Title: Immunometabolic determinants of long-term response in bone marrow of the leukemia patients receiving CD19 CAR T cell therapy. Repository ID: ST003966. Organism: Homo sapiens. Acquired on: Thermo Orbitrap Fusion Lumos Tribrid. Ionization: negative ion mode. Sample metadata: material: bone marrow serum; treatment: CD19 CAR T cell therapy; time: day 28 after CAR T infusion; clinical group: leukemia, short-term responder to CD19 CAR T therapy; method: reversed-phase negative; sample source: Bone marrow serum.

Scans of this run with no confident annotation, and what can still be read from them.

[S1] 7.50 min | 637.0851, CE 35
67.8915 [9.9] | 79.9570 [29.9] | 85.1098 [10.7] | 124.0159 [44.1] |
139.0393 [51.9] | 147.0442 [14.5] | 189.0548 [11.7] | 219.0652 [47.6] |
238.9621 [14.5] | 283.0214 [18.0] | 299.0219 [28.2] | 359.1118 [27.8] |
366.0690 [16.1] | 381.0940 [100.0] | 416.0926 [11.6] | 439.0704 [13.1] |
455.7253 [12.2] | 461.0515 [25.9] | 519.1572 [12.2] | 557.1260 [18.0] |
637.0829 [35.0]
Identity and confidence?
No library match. No confident formula. Precursor loses SO3 to 557.1260, C6H8O6 to 461.0515.

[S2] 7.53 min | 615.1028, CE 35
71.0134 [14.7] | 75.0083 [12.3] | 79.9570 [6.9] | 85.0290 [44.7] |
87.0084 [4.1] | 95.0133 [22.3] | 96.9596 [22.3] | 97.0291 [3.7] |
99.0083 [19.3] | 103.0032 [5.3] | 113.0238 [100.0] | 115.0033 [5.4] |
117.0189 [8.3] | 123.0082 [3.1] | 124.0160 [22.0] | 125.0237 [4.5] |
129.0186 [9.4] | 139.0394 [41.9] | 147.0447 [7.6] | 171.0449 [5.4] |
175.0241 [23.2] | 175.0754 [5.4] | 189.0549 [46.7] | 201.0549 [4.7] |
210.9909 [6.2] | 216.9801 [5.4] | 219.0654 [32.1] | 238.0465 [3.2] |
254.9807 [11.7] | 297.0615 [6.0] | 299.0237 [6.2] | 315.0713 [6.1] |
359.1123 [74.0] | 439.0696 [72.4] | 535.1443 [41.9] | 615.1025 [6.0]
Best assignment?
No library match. Candidate ion formulas, none certain: C25H27O16S- (100% of fragment height).

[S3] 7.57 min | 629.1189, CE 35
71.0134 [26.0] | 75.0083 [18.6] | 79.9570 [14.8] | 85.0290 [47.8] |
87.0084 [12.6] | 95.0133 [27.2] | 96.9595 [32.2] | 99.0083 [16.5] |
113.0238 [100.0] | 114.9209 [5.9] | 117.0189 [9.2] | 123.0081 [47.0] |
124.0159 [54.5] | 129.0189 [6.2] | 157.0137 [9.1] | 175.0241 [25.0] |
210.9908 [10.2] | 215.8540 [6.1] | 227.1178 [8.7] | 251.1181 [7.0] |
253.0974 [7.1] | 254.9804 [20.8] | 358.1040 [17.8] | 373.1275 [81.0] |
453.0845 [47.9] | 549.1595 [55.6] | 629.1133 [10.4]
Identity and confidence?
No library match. Candidate ion formulas, none certain: C26H29O16S- (100% of fragment height). Precursor loses SO3 to 549.1595, C6H8O6 to 453.0845.

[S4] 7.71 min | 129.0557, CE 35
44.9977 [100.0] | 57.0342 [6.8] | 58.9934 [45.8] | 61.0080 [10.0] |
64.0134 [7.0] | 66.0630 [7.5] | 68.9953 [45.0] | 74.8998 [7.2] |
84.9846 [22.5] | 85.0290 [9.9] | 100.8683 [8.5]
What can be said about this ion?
Ion formula C6H9O3-; adduct and structure open. Much of the strong signal is not assigned to this ion.

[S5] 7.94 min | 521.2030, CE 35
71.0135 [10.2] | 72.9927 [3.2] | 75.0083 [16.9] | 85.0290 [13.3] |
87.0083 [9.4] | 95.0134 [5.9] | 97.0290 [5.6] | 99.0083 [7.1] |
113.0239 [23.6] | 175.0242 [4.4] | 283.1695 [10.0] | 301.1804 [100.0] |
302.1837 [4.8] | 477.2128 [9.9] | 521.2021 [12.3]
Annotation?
Ion C26H33O11-, likely [M-H]- of C26H34O11; structure open.

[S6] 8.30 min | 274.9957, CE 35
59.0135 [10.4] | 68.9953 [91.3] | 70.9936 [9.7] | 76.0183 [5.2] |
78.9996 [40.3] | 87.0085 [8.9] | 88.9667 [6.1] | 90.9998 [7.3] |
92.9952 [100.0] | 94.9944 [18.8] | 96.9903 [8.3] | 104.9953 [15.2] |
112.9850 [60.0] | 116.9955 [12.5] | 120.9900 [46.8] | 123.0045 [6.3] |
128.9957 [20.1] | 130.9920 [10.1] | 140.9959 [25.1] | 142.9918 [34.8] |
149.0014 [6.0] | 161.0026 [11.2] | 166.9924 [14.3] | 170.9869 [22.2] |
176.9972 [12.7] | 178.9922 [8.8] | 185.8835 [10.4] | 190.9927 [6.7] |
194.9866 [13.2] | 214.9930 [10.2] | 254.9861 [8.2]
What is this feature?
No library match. No confident formula.

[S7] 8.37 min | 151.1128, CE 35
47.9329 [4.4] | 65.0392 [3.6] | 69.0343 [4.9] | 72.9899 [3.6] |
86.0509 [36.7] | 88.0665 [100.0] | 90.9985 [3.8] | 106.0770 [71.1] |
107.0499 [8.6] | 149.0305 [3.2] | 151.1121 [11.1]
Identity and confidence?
Ion C10H15O-, likely [M-H]- of C10H16O; structure open. Much of the strong signal is not assigned to this ion.

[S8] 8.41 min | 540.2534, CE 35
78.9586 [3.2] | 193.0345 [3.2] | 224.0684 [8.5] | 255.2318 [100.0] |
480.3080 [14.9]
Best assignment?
Ion C27H39O11-, likely [M-H]- of C27H40O11; structure open. The selected precursor is its M+1 isotope peak. The spectrum may be mixed.
